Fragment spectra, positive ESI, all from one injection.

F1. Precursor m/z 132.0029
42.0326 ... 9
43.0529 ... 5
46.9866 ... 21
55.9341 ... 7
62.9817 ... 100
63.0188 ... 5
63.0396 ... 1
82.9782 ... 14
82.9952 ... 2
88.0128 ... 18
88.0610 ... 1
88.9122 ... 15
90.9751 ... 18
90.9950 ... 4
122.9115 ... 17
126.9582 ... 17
Reads as inorganic or metal-containing ion. Eluted at 130 s.

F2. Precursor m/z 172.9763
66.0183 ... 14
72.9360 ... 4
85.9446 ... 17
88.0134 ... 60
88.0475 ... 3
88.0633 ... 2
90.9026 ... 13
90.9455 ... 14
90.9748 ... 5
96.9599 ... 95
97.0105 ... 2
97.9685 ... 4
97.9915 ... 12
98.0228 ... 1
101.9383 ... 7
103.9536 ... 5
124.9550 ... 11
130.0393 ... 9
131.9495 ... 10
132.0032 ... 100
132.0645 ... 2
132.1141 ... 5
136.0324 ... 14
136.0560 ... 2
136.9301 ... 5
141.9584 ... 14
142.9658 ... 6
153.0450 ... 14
Reads as inorganic or metal-containing ion. This scan alone may not settle the call. Eluted at 131 s.

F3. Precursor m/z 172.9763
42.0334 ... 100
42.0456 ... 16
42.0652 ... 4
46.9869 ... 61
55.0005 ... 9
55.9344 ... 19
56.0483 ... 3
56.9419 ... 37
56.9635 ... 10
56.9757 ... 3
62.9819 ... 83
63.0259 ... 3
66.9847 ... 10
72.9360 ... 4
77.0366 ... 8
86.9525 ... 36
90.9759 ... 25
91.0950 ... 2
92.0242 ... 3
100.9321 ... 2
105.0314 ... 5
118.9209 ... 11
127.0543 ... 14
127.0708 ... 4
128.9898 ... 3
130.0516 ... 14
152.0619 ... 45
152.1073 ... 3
Reads as inorganic or metal-containing ion. This scan alone may not settle the call. Eluted at 131 s.

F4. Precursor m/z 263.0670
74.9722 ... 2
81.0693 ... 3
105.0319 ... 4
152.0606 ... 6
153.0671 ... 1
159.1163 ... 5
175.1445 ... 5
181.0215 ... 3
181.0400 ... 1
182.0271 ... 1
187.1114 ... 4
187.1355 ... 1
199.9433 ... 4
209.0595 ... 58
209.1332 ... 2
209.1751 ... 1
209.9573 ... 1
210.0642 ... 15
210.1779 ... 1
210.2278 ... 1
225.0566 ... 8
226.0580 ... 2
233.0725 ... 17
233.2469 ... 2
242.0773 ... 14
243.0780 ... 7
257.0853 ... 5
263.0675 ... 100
[M+Na]+ of C15H12O3; best candidate, uncertain: Methyl 2-benzoylbenzoate, COC(=O)c1ccccc1C(=O)c1ccccc1. Likely class: Benzene and substituted derivatives. This scan alone may not settle the call. Eluted at 132 s.
Ranked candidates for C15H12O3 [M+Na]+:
- Methyl 2-benzoylbenzoate, COC(=O)c1ccccc1C(=O)c1ccccc1 (0.55)
- not listed (0.45)
Peaks:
- 105.0319 C5H6NaO+ (C10H6O2 lost)
- 209.0595 C14H9O2+ (CH3NaO lost)
- 263.0675 C15H12NaO3+ precursor

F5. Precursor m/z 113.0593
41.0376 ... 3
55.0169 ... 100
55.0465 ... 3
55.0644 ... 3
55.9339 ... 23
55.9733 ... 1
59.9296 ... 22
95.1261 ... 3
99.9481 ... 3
Likely formula C6H8O2 ([M+H]+, ion C6H9O2+). Eluted at 137 s.
Peaks:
- 55.0169 C3H3O+ (C3H6O lost)

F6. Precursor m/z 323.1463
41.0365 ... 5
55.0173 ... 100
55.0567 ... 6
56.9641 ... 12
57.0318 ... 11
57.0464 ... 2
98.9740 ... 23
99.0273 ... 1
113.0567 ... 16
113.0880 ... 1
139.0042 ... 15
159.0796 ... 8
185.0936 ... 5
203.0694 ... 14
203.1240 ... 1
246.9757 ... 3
Best ion formula, uncertain: C15H24NaO6+. Eluted at 137 s.
Ranked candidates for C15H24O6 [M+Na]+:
- 2-[2-(2-prop-2-enoyloxypropoxy)propoxy]propyl prop-2-enoate, C=CC(=O)OCC(C)OCC(C)OCC(C)OC(=O)C=C (0.18)
- C=CC(=O)OCCOCC(C)(C)COCCOC(=O)C=C (0.03)
- not listed (0.79)
Peaks:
- 55.0173 C3H3O+
- 113.0567 C4H10NaO2+
- 159.0796 C11H11O+ (C4H13NaO5 lost)
- 185.0936 C11H14NaO+ (C4H10O5 lost)
- 203.0694 C12H11O3+ (C3H13NaO3 lost)

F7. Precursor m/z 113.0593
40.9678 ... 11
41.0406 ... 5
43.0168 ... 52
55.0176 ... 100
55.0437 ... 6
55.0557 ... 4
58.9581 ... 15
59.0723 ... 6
Likely formula C6H8O2 ([M+H]+, ion C6H9O2+). Eluted at 138 s.
Ranked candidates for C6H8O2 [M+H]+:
- 1,3-Cyclohexanedione, O=C1CCCC(=O)C1 (0.34)
- hex-5-ene-2,4-dione, C=CC(=O)CC(C)=O (0.04)
- not listed (0.62)
Peaks:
- 43.0168 C2H3O+ (C4H6O lost)
- 55.0176 C3H3O+ (C3H6O lost)

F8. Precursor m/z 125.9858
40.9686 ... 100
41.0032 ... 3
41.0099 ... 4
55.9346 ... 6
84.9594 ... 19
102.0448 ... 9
Reads as inorganic or metal-containing ion. Eluted at 139 s.

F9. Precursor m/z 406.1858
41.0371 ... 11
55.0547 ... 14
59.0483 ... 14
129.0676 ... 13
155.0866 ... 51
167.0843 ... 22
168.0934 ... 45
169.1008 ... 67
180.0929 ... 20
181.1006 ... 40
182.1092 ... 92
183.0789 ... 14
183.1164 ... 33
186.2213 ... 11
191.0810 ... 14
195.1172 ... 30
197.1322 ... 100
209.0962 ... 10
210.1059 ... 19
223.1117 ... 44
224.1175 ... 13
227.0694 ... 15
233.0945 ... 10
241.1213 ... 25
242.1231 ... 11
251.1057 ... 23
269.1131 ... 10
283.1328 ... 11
Reads as calcium adduct ion (CaC17H34O8+). Eluted at 141 s.

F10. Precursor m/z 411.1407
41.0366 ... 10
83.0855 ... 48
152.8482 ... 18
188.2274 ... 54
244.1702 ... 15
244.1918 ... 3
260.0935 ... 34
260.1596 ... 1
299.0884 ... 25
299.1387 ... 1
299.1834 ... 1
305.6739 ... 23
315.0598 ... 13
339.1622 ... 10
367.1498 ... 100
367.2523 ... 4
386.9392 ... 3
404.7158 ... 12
Best ion formula, uncertain: C21H24NaO7+. Eluted at 143 s.
Peaks:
- 83.0855 C6H11+
- 367.1498 C20H24NaO5+ (CO2 lost)

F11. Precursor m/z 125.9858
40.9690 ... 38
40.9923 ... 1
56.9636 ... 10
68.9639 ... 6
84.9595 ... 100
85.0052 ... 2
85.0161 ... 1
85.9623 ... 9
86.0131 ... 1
Reads as inorganic or metal-containing ion. Eluted at 145 s.

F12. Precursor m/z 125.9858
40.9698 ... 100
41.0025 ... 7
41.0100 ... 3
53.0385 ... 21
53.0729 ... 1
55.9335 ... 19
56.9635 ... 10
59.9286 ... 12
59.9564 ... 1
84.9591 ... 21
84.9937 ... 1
Reads as inorganic or metal-containing ion. Eluted at 145 s.

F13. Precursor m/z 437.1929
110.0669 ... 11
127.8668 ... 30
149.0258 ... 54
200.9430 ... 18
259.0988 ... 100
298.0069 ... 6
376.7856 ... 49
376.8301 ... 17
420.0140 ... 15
Best ion formula, uncertain: C24H30NaO6+. This scan alone may not settle the call. Some main peaks are unassigned, so the spectrum may be mixed. Eluted at 146 s.

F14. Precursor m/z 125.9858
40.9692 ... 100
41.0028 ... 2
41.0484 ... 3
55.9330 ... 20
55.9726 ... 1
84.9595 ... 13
Reads as inorganic or metal-containing ion. Eluted at 148 s.

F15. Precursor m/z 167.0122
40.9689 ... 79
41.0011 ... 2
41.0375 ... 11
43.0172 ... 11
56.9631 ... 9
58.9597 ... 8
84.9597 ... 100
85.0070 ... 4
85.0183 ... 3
Reads as inorganic or metal-containing ion. Eluted at 148 s.

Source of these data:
Species: Thapsia garganica
Preparation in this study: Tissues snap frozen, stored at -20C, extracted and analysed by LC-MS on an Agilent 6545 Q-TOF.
Dataset: Thapsia Chemical Defense
MassIVE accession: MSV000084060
